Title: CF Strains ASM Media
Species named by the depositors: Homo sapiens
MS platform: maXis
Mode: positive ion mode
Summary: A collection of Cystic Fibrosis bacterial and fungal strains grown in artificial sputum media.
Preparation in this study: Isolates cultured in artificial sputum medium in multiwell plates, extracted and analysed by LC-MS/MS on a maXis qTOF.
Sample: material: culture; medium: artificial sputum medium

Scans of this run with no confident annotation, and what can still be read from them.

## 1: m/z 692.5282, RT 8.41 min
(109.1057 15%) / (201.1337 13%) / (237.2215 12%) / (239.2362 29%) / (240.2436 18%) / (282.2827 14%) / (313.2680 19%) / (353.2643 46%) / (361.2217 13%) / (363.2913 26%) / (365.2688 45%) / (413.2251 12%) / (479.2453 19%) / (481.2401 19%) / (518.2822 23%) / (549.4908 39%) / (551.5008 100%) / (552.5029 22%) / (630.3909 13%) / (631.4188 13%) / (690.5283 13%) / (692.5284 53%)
Ion formula probably C37H75NO8P+. This scan alone may not settle the call.

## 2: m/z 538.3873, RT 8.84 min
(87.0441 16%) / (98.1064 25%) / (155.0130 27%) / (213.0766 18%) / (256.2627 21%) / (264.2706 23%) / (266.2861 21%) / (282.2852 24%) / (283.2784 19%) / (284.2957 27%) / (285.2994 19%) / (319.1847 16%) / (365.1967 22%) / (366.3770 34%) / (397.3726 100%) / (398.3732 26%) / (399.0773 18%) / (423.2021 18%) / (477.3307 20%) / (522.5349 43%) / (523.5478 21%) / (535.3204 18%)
Ion formula probably C27H57NO7P+.

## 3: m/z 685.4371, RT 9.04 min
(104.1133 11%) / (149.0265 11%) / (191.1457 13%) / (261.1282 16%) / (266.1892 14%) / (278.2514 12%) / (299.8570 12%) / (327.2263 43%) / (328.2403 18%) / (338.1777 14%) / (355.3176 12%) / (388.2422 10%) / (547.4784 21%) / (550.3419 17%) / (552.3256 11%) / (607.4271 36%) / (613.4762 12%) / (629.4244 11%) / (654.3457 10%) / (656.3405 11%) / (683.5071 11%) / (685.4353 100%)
Composition C42H63NaO4P+; not identified further. This ion alone may not settle the call.

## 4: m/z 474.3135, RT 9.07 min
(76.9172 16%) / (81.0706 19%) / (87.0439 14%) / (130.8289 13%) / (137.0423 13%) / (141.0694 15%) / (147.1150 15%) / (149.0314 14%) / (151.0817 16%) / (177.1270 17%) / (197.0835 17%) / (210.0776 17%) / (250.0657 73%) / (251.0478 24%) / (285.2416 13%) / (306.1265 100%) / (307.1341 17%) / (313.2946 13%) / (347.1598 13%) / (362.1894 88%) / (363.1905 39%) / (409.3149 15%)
Ion formula probably C28H45NO3P+. This scan alone may not settle the call.

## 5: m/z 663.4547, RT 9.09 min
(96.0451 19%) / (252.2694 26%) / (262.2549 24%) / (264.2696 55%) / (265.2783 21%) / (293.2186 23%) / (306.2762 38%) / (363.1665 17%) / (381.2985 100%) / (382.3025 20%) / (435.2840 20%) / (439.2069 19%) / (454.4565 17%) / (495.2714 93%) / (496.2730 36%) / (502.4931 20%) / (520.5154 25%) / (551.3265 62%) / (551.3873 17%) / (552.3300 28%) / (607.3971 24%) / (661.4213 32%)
Composition C42H64O4P+; not identified further. This scan alone may not settle the call. Much of the strong signal is not assigned to this ion.

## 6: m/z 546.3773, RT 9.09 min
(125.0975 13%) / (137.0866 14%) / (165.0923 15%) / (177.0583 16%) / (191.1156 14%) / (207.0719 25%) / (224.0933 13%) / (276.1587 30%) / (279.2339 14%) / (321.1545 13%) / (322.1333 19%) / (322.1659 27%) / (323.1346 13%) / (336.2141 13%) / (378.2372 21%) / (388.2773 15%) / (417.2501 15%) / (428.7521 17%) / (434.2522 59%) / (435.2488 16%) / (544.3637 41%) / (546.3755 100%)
Small ions: 125.0975 C8H13O+. No confident formula. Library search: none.

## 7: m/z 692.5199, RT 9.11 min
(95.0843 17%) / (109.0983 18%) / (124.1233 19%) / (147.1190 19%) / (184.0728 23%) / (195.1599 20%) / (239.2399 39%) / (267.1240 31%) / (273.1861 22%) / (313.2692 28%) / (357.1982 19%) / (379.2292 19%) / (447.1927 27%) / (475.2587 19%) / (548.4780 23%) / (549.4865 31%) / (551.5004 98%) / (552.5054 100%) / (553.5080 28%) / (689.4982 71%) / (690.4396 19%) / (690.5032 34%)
Ion formula probably C37H75NO8P+.

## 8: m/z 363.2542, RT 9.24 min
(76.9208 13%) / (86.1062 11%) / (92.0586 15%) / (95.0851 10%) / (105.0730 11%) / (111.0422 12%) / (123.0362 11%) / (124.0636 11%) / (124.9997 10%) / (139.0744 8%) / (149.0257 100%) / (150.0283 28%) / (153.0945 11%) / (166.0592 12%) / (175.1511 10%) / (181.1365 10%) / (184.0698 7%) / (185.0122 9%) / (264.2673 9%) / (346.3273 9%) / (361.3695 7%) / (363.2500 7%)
Composition C22H35O4+; not identified further. This scan alone may not settle the call. Much of the strong signal is not assigned to this ion.

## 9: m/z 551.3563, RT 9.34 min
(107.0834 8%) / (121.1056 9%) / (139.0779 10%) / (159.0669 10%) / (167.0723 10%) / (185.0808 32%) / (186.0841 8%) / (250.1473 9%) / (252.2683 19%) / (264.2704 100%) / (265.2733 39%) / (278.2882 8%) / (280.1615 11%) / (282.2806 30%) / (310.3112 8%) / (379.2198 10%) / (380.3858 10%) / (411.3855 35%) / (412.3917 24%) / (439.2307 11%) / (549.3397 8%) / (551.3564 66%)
Ion formula probably C29H52NaO8+. This scan alone may not settle the call. Much of the strong signal is not assigned to this ion.

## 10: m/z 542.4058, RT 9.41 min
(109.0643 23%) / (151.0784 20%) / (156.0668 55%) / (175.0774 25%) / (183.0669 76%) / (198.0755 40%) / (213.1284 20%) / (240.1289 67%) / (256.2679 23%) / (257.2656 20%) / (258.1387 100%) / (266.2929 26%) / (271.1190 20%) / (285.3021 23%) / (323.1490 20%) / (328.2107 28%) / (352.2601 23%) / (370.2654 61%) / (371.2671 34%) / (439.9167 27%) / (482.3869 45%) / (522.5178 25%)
Ion formula probably C30H56NO7+.

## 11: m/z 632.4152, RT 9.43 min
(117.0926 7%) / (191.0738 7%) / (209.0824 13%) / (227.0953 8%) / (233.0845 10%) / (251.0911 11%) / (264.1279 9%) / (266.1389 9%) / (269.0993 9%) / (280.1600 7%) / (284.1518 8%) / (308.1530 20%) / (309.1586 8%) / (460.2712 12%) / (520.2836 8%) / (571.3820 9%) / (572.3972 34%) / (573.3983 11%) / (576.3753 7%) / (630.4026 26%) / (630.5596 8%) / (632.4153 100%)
Mass differences fit C2H4O2 to 572.3972. No confident formula. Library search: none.

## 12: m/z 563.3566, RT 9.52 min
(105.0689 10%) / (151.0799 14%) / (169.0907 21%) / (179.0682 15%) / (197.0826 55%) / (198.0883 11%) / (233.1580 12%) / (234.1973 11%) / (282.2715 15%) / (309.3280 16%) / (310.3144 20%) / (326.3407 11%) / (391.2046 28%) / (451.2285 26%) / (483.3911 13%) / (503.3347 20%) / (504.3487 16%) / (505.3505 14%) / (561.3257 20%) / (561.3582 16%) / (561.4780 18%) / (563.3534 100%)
Mass differences fit C2H4O2 to 503.3347, HPO3 to 483.3911. No confident formula. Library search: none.

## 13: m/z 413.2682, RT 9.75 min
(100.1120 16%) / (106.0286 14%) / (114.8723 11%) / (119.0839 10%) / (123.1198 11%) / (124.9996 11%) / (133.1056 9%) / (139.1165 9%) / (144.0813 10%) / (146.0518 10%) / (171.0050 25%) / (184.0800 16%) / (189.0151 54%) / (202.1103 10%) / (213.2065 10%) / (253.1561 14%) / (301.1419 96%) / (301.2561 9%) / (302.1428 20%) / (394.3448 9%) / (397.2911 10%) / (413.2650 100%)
[M+Na]+ of C24H38O4; a weak lead is Diisooctyl phthalate, CC(C)CCCCCOC(=O)c1ccccc1C(=O)OCCCCCC(C)C or something close to it. Class: Benzene and substituted derivatives. Confidence 0.55.
Peak formulas, by exact mass: 189.0151 C8H6NaO4+; 253.1561 C16H22NaO+; 301.1419 C16H22NaO4+; 413.2650 precursor
Candidates for C24H38O4 [M+Na]+, with the chance of each: Dioctyl Phthalate, CCCCCCCCOC(=O)c1ccccc1C(=O)OCCCCCCCC, p=0.30; Diisooctyl phthalate, CC(C)CCCCCOC(=O)c1ccccc1C(=O)OCCCCCC(C)C, p=0.24; CCCCCCC(C)OC(=O)c1ccccc1C(=O)OC(C)CCCCCC, p=0.04; none of these, p=0.42

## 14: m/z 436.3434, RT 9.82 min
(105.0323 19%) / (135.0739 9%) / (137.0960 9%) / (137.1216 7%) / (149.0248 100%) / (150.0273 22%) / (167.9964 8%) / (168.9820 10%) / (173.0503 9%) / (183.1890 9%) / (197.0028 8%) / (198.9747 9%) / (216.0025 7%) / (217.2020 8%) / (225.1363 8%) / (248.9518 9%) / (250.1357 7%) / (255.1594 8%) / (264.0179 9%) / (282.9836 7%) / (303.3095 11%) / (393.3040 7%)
Ion formula probably C26H46NO4+.

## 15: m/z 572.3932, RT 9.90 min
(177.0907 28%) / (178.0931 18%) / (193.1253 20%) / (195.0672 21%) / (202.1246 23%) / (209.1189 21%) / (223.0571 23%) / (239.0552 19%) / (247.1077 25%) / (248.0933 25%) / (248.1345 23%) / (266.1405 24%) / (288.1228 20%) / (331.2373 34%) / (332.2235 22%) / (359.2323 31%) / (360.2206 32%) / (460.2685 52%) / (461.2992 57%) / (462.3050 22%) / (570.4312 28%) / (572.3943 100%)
No confident formula. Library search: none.

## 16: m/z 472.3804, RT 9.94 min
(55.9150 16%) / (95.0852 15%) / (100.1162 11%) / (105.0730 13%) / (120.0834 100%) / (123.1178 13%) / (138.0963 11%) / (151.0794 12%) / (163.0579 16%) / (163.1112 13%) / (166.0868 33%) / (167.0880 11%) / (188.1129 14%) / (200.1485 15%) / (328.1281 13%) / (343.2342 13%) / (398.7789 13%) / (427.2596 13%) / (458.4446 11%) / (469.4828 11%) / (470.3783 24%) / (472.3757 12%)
Ion formula probably C30H50NO3+. Much of the strong signal is not assigned to this ion.

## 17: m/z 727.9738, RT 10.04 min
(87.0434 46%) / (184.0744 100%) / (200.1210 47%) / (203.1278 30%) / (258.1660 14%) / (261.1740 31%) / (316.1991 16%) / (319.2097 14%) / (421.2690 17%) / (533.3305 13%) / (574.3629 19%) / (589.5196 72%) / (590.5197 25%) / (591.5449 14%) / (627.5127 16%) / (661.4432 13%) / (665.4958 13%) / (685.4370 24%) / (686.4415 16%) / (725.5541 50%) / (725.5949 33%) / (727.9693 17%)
Small ions: 87.0434 C4H7O2+. No confident formula. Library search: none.

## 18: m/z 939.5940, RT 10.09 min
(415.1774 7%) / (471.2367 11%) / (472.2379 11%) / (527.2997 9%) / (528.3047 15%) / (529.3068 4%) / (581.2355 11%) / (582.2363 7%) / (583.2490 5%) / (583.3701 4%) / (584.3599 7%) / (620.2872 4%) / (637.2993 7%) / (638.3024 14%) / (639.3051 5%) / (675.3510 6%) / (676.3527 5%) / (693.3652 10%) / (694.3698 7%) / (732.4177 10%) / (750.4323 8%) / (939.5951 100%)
Tentatively CC(C)(C)c1cc(CCC(=O)OCC(CO)(COC(=O)CCc2cc(C(C)(C)C)c(O)c(C(C)(C)C)c2)COC(=O)CCc2cc(C(C)(C)C)c(O)c(C(C)(C)C)c2)cc(C(C)(C)C)c1O (C56H84O10, [M+Na]+). This ion alone may not settle the call. Confidence 0.59.
Peak formulas, by exact mass: 415.1774 C23H27O7+; 939.5951 precursor

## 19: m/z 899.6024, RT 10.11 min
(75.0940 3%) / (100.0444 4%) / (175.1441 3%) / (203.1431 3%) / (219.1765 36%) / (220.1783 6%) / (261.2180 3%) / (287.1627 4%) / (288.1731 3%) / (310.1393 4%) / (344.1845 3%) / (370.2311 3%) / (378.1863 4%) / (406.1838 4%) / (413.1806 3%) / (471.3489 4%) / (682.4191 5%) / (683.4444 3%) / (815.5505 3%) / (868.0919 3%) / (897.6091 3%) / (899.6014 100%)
Ion formula probably C56H83O9+. This ion alone may not settle the call.

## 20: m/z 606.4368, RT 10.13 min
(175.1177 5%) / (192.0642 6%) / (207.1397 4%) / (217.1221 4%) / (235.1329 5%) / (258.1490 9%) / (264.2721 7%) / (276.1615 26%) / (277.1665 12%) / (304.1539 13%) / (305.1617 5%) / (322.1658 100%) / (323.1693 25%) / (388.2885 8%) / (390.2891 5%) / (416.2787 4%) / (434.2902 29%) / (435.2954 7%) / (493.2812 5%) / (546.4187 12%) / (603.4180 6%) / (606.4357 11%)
Mass differences fit C2H4O2 to 546.4187. Tentative formulas, best first: C35H60NO7+ (82% of fragment height). Assuming C35H60NO7+: fragments: 546.4187 C33H56NO5+, 434.2902 C25H40NO5+, 322.1658 C17H24NO5+, 304.1539 C17H22NO4+, 276.1615 C16H22NO3+, 258.1490 C16H20NO2+, 235.1329 C14H19O3+, 217.1221 C14H17O2+, 207.1397 C13H19O2+, 192.0642 C10H10NO3+. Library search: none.

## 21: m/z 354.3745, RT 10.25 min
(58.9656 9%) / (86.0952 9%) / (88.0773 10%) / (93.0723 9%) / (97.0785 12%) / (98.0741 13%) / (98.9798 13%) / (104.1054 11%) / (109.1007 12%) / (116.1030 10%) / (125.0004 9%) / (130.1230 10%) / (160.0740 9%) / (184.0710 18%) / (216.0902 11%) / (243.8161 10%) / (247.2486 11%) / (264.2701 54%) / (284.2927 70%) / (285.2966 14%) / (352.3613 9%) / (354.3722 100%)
[M+H]+ of C23H47NO; probably amylamine-C18:0, CCCCCCCCCCCCCCCCCC(=O)NCCCCC or a near isomer.

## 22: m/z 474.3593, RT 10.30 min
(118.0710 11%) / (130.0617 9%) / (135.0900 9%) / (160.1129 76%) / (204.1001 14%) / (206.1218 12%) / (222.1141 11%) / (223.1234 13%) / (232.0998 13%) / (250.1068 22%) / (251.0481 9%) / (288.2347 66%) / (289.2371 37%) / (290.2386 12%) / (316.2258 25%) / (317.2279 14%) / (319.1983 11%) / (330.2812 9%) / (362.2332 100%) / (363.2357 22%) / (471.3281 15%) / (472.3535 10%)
Ion formula probably C29H48NO4+. Class: Piperidines. Confidence 0.81.
Peak formulas, by exact mass: 160.1129 C11H14N+; 222.1141 C12H16NO3+; 250.1068 C13H16NO4+; 288.2347 C19H30NO+; 289.2371 C16H33O4+; 316.2258 C20H30NO2+; 330.2812 C22H36NO+; 362.2332 C21H32NO4+
